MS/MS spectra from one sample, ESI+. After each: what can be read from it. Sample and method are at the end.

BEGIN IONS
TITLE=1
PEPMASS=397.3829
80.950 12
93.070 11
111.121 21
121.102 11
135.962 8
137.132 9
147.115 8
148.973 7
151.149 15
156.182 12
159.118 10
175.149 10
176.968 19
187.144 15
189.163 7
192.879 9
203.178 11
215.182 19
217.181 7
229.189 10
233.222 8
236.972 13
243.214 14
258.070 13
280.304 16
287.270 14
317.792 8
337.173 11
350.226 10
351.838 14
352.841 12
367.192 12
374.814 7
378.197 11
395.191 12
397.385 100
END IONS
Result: Best ion formula, uncertain: C29H49+. This scan alone may not settle the call. Some main peaks are unassigned, so the spectrum may be mixed. Retention 667 s.

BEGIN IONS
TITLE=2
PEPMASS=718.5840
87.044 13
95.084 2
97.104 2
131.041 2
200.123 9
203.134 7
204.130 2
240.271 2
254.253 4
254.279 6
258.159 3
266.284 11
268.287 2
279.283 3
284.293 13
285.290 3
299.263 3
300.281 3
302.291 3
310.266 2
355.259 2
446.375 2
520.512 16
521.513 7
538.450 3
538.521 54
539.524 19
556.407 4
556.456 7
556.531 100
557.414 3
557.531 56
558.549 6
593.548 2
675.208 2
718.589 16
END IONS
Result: A weak lead: HexCer 34:0;O3, C40H79NO9, [M+H]+. Confidence 0.54. Retention 711 s.
Fragment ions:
  87.044 C4H7O2+
  266.284 C18H36N+
  284.293 C18H38NO+
  538.521 C34H68NO3+
  556.456 C32H62NO6+
  556.531 C34H70NO4+
  557.531 C38H69O2+
  558.549 C34H72NO4+
  718.589 C40H80NO9+ precursor

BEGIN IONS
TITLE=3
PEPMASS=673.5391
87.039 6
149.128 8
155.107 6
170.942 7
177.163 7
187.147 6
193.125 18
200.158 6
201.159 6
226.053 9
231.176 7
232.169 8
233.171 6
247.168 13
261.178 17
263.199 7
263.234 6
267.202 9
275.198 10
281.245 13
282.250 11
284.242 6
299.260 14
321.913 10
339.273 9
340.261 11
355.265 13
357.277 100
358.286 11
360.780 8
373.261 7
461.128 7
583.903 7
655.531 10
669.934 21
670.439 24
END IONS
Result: [M+H]+ of C42H72O6; probably CCCCCCCCC=CCCCCCCCC(=O)OC1CCC2(C)C(C1)CC(O)C1C2CC(O)C2(C)C(C(C)CCC(=O)O)CCC12 or a near isomer. Confidence 0.75. Retention 713 s.
Fragment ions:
  155.107 C9H15O2+
  177.163 C13H21+
  187.147 C14H19+
  231.176 C16H23O+
  247.168 C16H23O2+
  263.199 C17H27O2+
  275.198 C18H27O2+
  281.245 C18H33O2+
  299.260 C18H35O3+
  355.265 C24H35O2+
  357.277 C24H37O2+
  655.531 C42H71O5+

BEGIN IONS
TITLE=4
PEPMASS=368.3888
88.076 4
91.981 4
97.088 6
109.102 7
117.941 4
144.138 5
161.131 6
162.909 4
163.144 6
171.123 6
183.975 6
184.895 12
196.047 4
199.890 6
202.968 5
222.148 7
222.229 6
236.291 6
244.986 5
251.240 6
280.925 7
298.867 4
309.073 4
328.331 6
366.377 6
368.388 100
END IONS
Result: Best ion formula, uncertain: C24H50NO+. This scan alone may not settle the call. Retention 735 s.

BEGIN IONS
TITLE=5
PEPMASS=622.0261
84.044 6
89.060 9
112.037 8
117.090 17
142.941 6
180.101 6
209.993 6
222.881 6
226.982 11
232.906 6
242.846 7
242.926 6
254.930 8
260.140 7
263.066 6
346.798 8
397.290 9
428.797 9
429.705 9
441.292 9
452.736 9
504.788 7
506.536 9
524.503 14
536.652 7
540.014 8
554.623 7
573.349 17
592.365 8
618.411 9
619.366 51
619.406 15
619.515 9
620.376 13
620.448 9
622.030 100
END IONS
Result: Small ions: 89.060 C4H9O2+, 84.044 C4H6NO+. Possible markers: 89.060 (polyethylene glycol unit). Retention 743 s.

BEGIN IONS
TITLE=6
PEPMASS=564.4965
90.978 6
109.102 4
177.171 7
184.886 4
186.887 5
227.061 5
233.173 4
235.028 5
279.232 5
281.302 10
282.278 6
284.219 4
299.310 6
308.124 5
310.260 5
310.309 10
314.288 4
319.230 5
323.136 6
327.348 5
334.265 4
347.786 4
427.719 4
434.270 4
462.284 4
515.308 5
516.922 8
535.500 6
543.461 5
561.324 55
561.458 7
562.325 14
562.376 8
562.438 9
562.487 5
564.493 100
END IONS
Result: Best ion formula, uncertain: C33H67NNaO4+. Another ion of the same compound would help confirm this. Retention 756 s.

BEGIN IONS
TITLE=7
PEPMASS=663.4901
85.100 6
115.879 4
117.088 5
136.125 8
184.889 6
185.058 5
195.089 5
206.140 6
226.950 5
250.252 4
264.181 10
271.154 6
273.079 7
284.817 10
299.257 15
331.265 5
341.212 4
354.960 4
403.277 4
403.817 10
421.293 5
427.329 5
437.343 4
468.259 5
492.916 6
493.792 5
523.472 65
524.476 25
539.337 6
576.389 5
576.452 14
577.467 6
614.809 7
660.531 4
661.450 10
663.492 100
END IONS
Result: Best ion formula, uncertain: C36H68N2NaO7+. Another ion of the same compound would help confirm this. Confidence 0.87. Retention 759 s.
Fragment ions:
  85.100 C6H13+
  206.140 C9H20NO4+
  264.181 C12H26NO5+
  271.154 C14H23O5+
  299.257 C18H35O3+
  331.265 C22H35O2+
  341.212 C22H29O3+
  427.329 C25H44N2NaO2+
  437.343 C23H49O7+
  576.389 C31H55NNaO7+
  663.492 C36H68N2NaO7+ precursor

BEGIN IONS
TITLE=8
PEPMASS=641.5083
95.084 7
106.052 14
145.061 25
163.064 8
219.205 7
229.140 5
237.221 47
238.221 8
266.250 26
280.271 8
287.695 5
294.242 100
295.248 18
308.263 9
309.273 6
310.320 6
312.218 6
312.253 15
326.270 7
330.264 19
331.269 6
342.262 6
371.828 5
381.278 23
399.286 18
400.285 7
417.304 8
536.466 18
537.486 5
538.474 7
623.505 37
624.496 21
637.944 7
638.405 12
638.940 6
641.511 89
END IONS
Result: Ion C36H69N2O7+, likely [M+H]+ of C36H68N2O7; structure open. Confidence 0.96. Retention 764 s.
Fragment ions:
  145.061 C5H9N2O3+
  219.205 C11H27N2O2+
  237.221 C16H29O+
  294.242 C18H32NO2+
  312.253 C18H34NO3+
  326.270 C19H36NO3+
  330.264 C18H36NO4+
  342.262 C19H36NO4+
  399.286 C21H39N2O5+
  536.466 C33H62NO4+
  537.486 C34H65O4+
  641.511 C36H69N2O7+ precursor
Ranked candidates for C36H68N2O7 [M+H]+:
  Topostin D (D640), CCCCCCCCCCCCCC(CC(=O)NCC(=O)NC(CO)C(=O)O)OC(=O)CCCCCCCCCCCC(C)C, p=14%
  CC(C)CCCCCCCCCCCC(=O)OC(CCCCCCCCCCC(C)C)CC(=O)NCC(=O)NC(CO)C(=O)O, p=14%
  NAGlySer 15:0/16:0, CCCCCCCCCCCCCCC(=O)OC(CCCCCCCC)CCCCCCC(=O)NCC(=O)NC(CO)C(=O)O, p=4%
  not listed, p=68%

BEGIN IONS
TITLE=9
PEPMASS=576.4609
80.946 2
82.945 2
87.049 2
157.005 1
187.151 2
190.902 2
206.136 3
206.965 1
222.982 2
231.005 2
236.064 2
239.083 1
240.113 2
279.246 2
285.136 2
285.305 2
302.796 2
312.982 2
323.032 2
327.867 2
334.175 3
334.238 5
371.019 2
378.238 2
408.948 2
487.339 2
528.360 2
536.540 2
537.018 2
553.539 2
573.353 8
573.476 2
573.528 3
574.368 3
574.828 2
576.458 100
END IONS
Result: Best ion formula, uncertain: C33H63NNaO5+. Another ion of the same compound would help confirm this. Retention 797 s.

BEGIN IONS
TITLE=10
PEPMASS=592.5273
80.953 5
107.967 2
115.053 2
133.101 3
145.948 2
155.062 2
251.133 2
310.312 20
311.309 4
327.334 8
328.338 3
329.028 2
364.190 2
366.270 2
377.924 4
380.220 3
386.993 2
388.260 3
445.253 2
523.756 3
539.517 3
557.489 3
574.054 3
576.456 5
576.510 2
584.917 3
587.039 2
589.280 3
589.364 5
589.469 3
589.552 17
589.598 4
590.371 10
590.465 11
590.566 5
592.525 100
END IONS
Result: Ion formula C35H71NNaO4+; adduct and structure open. Another ion of the same compound would help confirm this. Retention 799 s.

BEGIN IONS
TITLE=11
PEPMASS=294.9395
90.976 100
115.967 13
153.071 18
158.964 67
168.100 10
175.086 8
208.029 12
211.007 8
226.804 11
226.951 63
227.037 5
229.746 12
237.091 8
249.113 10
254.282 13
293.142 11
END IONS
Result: Probably not a sample metabolite as such: salt cluster ion, C4O4F6Na3+. Confidence 0.97. Retention 871 s.

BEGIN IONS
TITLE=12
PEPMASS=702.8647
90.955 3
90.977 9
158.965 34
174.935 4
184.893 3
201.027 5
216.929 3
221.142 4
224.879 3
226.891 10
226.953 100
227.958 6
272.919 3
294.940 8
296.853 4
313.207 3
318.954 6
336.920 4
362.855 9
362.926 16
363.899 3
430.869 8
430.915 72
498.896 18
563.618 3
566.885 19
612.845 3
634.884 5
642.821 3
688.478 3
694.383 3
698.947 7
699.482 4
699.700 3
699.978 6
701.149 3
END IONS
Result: Probably not a sample metabolite as such: salt cluster ion, C10H6O16F6Na9+. Confidence 0.91. Retention 878 s.

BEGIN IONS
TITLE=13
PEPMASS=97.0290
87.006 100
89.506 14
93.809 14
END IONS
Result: Best ion formula, uncertain: C5H5O2+. This scan alone may not settle the call. Retention 891 s.

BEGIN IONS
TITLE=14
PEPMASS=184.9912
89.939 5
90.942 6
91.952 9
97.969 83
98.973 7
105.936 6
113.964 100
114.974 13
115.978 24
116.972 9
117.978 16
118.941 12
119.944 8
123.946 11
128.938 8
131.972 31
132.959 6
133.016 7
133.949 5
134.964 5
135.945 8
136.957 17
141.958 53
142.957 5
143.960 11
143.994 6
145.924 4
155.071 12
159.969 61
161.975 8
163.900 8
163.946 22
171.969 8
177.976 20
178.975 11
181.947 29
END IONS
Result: Likely inorganic or metal-containing ion. Confidence 0.80. Retention 899 s.

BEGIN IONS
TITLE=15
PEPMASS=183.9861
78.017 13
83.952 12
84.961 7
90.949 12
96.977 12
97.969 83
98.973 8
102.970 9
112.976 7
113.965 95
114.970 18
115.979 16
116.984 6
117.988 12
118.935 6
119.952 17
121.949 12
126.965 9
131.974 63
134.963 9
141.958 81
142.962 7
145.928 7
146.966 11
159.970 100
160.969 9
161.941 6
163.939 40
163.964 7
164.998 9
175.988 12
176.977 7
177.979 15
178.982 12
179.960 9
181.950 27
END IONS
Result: Likely inorganic or metal-containing ion. Confidence 0.80. Retention 901 s.

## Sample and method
Species: Mus musculus
Mass spectrometer: maXis
Study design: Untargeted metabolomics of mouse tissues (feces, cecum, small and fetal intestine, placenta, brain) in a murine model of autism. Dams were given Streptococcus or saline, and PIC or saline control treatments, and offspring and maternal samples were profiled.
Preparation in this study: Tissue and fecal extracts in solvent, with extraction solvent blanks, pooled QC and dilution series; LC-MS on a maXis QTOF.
Material: cecum
Title: CalTech murine model autism study
